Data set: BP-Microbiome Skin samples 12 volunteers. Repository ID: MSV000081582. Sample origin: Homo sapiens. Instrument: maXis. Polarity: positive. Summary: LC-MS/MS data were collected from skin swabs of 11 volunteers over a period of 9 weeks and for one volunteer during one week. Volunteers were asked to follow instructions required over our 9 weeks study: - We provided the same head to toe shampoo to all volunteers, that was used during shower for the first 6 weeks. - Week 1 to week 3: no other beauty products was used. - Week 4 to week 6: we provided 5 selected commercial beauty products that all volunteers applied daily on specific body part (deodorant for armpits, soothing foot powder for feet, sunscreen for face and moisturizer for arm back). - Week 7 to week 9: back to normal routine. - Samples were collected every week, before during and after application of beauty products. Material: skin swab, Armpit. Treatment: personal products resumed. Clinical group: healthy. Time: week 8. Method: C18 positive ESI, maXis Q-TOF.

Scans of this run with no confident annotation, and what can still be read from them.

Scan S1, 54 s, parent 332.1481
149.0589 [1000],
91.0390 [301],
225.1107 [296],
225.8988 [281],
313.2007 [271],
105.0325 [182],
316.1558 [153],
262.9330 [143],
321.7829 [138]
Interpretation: The ion is C18H22NO5+. This scan alone may not settle the call. Estimated probability 0.95.
Peaks: m/z 225.1107 C12H17O4+; m/z 149.0589 C9H9O2+; m/z 105.0325 C7H5O+; m/z 91.0390 C3H7O3+
Possible structures for C18H18O5 [M+NH4]+ (probability): Diethylene glycol dibenzoate, O=C(OCCOCCOC(=O)c1ccccc1)c1ccccc1: 0.30; something else: 0.70

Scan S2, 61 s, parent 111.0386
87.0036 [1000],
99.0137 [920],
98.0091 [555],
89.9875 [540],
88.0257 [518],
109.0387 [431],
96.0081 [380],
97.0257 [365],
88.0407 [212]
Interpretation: Unassigned.

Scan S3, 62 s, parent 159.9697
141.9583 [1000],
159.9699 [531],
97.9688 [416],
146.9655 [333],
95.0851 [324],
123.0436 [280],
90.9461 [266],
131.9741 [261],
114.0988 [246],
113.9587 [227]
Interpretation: Best ion formula, uncertain: C4H2NO4S+. This scan alone may not settle the call.

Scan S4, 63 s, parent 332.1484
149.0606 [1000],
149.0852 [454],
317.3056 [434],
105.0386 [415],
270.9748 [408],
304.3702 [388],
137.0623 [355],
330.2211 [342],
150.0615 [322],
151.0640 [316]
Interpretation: The ion is C18H22NO5+. This scan alone may not settle the call. Some main peaks are unassigned, so the spectrum may be mixed.

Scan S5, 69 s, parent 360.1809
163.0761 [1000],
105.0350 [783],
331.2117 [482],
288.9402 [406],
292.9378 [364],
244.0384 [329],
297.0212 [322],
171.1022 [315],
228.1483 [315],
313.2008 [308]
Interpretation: Best ion formula, uncertain: C20H26NO5+. This scan alone may not settle the call. Some main peaks are unassigned, so the spectrum may be mixed.

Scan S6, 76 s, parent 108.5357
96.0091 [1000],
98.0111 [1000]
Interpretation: Likely inorganic or metal-containing ion. This scan alone may not settle the call. Estimated probability 0.62.

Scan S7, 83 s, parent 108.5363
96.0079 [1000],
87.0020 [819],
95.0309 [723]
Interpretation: Likely inorganic or metal-containing ion. This scan alone may not settle the call. Estimated probability 0.74.

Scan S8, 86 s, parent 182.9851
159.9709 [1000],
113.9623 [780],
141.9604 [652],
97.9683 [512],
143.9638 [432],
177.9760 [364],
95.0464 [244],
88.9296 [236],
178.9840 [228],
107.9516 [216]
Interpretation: Likely inorganic or metal-containing ion. This scan alone may not settle the call. Estimated probability 0.78.

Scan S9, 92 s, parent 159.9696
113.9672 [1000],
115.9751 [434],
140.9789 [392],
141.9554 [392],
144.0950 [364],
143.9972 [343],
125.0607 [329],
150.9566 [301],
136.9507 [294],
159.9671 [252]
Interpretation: Best ion formula, uncertain: C4H2NO4S+. This scan alone may not settle the call. Some main peaks are unassigned, so the spectrum may be mixed.

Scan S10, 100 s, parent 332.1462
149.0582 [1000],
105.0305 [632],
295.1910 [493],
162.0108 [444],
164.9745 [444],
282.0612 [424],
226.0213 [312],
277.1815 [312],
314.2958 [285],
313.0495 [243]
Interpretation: Best ion formula, uncertain: C18H22NO5+. This scan alone may not settle the call. Some main peaks are unassigned, so the spectrum may be mixed.

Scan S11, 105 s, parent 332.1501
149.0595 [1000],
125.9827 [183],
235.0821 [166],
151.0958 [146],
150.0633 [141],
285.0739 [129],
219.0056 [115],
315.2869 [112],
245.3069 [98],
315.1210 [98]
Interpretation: Best ion formula, uncertain: C18H22NO5+. Estimated probability 0.69.
Peaks: m/z 315.1210 C18H19O5+ loss of NH3; m/z 151.0958 C6H15O4+; m/z 149.0595 C9H9O2+; m/z 125.9827 C4NO4+

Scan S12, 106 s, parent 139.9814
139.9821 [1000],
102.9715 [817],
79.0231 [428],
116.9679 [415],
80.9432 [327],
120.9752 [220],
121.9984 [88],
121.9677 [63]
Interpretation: Likely inorganic or metal-containing ion. This scan alone may not settle the call. Estimated probability 0.73.

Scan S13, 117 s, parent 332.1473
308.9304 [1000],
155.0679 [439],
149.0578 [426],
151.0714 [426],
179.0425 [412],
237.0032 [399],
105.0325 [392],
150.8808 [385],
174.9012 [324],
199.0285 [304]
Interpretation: Best ion formula, uncertain: C18H22NO5+. This scan alone may not settle the call. Some main peaks are unassigned, so the spectrum may be mixed.

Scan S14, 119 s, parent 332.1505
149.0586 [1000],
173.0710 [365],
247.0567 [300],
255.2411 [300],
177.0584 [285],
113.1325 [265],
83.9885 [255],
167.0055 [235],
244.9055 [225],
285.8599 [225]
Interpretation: Best ion formula, uncertain: C18H22NO5+. This scan alone may not settle the call. Some main peaks are unassigned, so the spectrum may be mixed.

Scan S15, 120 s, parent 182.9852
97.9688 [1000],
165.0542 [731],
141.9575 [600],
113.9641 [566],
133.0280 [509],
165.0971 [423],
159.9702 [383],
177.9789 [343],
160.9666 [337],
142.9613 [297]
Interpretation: Likely inorganic or metal-containing ion. This scan alone may not settle the call. Estimated probability 0.78.

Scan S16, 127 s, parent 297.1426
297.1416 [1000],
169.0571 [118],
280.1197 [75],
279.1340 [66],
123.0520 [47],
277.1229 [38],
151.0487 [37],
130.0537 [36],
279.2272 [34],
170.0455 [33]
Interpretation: Best ion formula, uncertain: C12H22N2NaO5+. This scan alone may not settle the call.

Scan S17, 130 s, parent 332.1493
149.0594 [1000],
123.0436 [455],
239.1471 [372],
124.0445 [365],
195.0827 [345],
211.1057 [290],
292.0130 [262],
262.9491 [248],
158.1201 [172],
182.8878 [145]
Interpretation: Best ion formula, uncertain: C18H22NO5+. Some main peaks are unassigned, so the spectrum may be mixed.

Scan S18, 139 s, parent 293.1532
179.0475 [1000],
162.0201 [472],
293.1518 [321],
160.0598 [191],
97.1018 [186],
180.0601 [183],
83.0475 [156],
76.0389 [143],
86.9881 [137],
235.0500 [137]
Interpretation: [M+H]+ of C12H24N2O4S; a weak lead is S-(1-hydroxy-3-methylhexan-3-yl)-cysteinylglycine, CCCC(C)(CCO)SCC(N)C(=O)NCC(=O)O or something close to it. This scan alone may not settle the call. Estimated probability 0.64.
Peaks: m/z 293.1518 C12H25N2O4S+ precursor; m/z 179.0475 C5H11N2O3S+; m/z 160.0598 C6H10NO4+; m/z 97.1018 C7H13+; m/z 76.0389 C2H6NO2+
Possible structures for C12H24N2O4S [M+H]+ (probability): S-(1-hydroxy-3-methylhexan-3-yl)-cysteinylglycine, CCCC(C)(CCO)SCC(N)C(=O)NCC(=O)O: 0.64; something else: 0.36

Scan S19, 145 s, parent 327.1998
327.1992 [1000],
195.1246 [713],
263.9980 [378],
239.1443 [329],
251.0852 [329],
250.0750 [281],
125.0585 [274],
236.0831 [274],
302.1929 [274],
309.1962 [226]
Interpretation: Best ion formula, uncertain: C14H31O8+. This scan alone may not settle the call. Some main peaks are unassigned, so the spectrum may be mixed.

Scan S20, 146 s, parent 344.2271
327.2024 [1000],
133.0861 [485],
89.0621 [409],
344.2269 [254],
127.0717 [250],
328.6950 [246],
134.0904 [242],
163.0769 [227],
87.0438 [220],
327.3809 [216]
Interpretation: [M+NH4]+ of C14H30O8; a weak lead is heptaethylene glycol, OCCOCCOCCOCCOCCOCCOCCO or something close to it. Some main peaks are unassigned, so the spectrum may be mixed.

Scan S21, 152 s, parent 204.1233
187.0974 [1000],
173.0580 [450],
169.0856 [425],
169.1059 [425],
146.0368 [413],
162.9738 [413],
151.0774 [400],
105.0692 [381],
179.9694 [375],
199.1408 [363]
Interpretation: Best ion formula, uncertain: C9H18NO4+. Some main peaks are unassigned, so the spectrum may be mixed.

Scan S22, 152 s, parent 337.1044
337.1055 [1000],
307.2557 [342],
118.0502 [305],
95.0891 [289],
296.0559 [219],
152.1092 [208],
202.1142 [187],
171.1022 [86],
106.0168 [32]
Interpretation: Best ion formula, uncertain: C18H18NaO5+. Another ion of the same compound would help confirm this. Some main peaks are unassigned, so the spectrum may be mixed.

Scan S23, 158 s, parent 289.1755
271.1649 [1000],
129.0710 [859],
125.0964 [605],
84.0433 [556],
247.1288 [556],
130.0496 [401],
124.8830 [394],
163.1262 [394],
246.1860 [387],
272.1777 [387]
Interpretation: Likely formula C13H24N2O5 ([M+H]+, ion C13H25N2O5+). Class: Carboxylic acids and derivatives. This scan alone may not settle the call. Estimated probability 0.84.
Peaks: m/z 271.1649 C13H23N2O4+ loss of H2O; m/z 247.1288 C10H19N2O5+ loss of C3H6; m/z 130.0496 C5H8NO3+; m/z 129.0710 C10H9+; m/z 125.0964 C8H13O+; m/z 84.0433 C4H6NO+
Possible structures for C13H24N2O5 [M+H]+ (probability): 5-amino-2-(3-hydroxyoctanoylamino)-5-oxopentanoic acid, CCCCCC(O)CC(=O)NC(CCC(N)=O)C(=O)O (in silico): 0.11; CCCCC(C)(O)CC(=O)NC(CCC(N)=O)C(=O)O: 0.08; something else: 0.81

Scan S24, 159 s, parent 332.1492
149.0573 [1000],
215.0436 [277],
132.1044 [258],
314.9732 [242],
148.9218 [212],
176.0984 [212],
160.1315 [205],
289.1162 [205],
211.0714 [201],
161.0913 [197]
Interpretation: Best ion formula, uncertain: C18H22NO5+. This scan alone may not settle the call. Some main peaks are unassigned, so the spectrum may be mixed.

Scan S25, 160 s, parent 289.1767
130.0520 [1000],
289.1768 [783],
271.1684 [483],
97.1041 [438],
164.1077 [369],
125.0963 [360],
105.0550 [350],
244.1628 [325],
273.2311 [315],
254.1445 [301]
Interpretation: Best ion formula, uncertain: C13H25N2O5+. This scan alone may not settle the call.

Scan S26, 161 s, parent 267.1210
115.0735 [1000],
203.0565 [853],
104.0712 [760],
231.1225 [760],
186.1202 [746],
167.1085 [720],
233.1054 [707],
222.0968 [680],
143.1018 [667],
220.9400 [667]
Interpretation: Best ion formula, uncertain: C14H19O5+. This scan alone may not settle the call. Some main peaks are unassigned, so the spectrum may be mixed.

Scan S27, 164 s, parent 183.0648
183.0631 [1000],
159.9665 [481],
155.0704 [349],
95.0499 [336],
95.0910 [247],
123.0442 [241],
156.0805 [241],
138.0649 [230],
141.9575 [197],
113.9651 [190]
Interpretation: Likely formula C9H10O4 ([M+H]+, ion C9H11O4+).

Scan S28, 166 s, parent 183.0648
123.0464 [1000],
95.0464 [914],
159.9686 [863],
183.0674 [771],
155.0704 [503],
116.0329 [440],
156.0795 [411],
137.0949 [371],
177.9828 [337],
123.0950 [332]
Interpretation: Neutral losses: CO to 155.0704.

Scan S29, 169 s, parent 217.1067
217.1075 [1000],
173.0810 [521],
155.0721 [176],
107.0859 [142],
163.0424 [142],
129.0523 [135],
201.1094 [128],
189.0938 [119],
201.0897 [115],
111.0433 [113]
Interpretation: The ion is C10H17O5+. This scan alone may not settle the call.

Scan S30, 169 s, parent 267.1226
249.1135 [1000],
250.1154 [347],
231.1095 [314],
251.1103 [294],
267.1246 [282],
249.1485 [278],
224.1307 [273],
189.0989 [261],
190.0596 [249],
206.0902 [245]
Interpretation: The ion is C14H19O5+. This scan alone may not settle the call. Some main peaks are unassigned, so the spectrum may be mixed.

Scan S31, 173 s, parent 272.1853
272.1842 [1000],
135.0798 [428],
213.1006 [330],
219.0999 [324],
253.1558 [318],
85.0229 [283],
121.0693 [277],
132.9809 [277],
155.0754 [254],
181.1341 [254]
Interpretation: Best ion formula, uncertain: C14H26NO4+. This scan alone may not settle the call.

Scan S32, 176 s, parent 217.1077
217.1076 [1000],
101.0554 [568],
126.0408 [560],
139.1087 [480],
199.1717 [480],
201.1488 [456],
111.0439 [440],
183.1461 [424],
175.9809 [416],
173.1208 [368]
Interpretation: The ion is C10H17O5+. This scan alone may not settle the call. Some main peaks are unassigned, so the spectrum may be mixed.

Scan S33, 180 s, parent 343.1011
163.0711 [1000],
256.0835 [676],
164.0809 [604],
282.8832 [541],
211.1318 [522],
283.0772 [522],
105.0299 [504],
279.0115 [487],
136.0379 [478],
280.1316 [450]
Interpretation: Best ion formula, uncertain: C15H19O9+. This scan alone may not settle the call. Some main peaks are unassigned, so the spectrum may be mixed.

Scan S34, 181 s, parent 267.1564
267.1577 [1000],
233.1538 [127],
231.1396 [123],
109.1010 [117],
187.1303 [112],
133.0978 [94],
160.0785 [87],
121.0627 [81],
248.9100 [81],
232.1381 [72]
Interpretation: Best ion formula, uncertain: C15H23O4+. This scan alone may not settle the call.
